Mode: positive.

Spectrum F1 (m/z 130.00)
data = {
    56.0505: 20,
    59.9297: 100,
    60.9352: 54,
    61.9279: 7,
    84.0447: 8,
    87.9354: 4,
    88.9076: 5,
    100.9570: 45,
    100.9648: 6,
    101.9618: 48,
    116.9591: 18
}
Likely inorganic or metal-containing ion. (p = 0.80). tR 1113 s.

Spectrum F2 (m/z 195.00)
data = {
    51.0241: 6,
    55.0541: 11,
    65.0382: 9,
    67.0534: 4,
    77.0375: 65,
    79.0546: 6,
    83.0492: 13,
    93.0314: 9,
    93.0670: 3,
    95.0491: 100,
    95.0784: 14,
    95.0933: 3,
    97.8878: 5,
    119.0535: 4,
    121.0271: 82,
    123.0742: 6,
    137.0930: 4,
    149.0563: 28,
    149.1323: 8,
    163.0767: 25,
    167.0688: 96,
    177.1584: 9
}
No confident match or formula. tR 1085 s.

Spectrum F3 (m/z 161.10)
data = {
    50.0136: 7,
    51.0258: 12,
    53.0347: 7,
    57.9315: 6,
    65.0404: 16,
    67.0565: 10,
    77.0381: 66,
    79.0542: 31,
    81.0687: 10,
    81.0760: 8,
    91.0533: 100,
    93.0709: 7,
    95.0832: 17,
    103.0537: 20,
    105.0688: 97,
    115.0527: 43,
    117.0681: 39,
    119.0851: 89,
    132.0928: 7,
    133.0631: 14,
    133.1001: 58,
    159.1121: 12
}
Unknown. tR 1089 s.

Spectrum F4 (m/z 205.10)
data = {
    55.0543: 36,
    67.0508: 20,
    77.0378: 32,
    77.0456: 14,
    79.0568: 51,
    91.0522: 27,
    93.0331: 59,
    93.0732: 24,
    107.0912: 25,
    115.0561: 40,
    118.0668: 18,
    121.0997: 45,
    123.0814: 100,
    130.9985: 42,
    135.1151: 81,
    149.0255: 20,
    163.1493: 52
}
Fragments with one fitting formula: 55.0543 C4H7+. tR 1087 s.

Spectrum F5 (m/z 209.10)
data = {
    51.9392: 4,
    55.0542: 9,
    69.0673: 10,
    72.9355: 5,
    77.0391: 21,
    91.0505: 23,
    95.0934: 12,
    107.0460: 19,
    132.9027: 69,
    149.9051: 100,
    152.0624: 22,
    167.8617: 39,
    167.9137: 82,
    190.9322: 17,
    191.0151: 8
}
Likely inorganic or metal-containing ion. This scan alone may not settle the call. (p = 0.78). tR 1105 s.

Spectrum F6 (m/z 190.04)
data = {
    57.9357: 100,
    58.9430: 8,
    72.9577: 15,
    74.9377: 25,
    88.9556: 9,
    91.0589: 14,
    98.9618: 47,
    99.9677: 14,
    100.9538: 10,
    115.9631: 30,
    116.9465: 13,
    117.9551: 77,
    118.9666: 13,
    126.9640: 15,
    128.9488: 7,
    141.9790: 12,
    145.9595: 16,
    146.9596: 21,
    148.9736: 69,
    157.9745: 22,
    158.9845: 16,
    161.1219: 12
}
Likely inorganic or metal-containing ion. (p = 0.80). tR 1093 s.

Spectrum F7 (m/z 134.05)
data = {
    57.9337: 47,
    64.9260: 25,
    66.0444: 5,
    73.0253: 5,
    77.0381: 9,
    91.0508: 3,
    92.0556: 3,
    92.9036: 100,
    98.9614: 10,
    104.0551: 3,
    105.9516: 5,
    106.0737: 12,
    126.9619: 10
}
Likely inorganic or metal-containing ion. (p = 0.80). tR 1088 s.

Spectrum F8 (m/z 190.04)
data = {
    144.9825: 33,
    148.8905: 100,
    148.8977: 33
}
Likely inorganic or metal-containing ion. This scan alone may not settle the call. (p = 0.78). tR 1117 s.

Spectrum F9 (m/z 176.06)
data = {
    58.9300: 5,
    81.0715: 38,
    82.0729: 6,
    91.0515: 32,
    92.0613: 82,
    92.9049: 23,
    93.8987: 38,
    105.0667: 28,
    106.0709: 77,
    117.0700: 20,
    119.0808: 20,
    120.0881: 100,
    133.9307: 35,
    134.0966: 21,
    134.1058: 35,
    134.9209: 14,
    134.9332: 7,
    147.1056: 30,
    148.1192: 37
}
No confident match or formula. tR 1088 s.

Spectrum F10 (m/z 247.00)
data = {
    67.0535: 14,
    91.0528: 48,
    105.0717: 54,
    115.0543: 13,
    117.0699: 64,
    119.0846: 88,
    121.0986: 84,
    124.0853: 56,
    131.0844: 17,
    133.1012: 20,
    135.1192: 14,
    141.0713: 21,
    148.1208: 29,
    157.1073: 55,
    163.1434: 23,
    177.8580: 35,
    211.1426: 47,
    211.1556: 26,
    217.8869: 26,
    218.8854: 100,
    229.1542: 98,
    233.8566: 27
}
Likely inorganic or metal-containing ion. This scan alone may not settle the call. (p = 0.78). tR 1093 s.

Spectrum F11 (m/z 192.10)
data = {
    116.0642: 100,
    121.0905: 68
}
Likely inorganic or metal-containing ion. This scan alone may not settle the call. (p = 0.78). tR 1084 s.

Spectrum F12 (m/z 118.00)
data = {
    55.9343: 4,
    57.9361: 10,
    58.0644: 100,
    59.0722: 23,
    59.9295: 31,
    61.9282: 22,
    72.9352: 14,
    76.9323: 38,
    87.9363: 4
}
Likely inorganic or metal-containing ion. This scan alone may not settle the call. (p = 0.78). tR 1102 s.

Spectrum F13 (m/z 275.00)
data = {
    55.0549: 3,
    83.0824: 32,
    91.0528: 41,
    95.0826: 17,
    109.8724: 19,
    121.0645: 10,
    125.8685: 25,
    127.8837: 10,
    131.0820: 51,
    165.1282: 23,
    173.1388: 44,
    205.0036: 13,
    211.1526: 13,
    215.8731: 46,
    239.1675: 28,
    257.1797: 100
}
Likely inorganic or metal-containing ion. This scan alone may not settle the call. (p = 0.78). tR 1090 s.

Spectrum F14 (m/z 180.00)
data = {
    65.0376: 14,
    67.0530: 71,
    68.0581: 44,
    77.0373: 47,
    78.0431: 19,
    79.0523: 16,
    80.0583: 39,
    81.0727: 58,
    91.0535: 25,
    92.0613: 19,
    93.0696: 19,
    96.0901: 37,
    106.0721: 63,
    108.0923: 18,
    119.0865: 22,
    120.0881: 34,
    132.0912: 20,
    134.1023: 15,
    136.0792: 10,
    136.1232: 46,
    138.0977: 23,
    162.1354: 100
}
No annotation. tR 1090 s.

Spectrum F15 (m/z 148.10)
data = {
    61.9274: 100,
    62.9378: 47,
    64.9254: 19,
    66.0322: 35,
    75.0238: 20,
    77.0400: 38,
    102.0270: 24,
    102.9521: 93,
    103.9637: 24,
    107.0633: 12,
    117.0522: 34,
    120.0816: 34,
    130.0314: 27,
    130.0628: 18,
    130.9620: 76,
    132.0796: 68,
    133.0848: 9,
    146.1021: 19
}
Likely inorganic or metal-containing ion. (p = 0.80). tR 1114 s.

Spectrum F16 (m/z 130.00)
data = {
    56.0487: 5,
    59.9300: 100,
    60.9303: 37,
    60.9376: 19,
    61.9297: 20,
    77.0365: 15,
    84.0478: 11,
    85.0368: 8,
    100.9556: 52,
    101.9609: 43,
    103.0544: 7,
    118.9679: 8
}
Likely inorganic or metal-containing ion. (p = 0.80). tR 1079 s.

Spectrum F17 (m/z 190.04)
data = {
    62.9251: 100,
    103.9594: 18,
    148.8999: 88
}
Likely inorganic or metal-containing ion. This scan alone may not settle the call. (p = 0.78). tR 1112 s.

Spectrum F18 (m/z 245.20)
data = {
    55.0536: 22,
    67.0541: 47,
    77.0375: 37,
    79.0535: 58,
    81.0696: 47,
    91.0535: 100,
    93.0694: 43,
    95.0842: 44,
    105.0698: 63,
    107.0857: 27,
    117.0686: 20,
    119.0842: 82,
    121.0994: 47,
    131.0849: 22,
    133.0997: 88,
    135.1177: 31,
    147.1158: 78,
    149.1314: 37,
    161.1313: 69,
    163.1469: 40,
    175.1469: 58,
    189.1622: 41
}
Likely inorganic or metal-containing ion. This scan alone may not settle the call. (p = 0.78). tR 1087 s.

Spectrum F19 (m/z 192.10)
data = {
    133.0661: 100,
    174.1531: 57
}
Likely inorganic or metal-containing ion. This scan alone may not settle the call. (p = 0.78). tR 1107 s.

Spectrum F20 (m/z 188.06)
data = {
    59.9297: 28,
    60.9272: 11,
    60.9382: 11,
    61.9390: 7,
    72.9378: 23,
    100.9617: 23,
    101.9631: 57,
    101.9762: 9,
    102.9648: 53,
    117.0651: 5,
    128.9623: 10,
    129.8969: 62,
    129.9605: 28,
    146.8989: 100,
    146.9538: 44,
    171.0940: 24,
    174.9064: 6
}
Likely inorganic or metal-containing ion. (p = 0.80). tR 1104 s.

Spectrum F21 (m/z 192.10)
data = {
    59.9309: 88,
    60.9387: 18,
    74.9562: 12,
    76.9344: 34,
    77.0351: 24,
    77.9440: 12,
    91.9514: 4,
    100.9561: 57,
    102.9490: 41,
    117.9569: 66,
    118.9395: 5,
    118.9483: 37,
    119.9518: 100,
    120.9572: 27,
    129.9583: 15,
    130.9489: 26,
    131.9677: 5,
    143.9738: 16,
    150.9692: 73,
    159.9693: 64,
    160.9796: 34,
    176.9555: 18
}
Likely inorganic or metal-containing ion. (p = 0.80). tR 1094 s.

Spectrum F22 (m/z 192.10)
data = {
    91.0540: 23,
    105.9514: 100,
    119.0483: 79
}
Likely inorganic or metal-containing ion. This scan alone may not settle the call. (p = 0.78). tR 1120 s.

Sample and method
Sample origin: Mus musculus
MS platform: ABI Sciex 5600 TripleTOF
Preparation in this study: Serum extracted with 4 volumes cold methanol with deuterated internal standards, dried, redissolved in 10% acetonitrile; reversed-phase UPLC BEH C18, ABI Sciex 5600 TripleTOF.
Treatment: none (chow diet)
Genotype: wild type
Material: serum
Run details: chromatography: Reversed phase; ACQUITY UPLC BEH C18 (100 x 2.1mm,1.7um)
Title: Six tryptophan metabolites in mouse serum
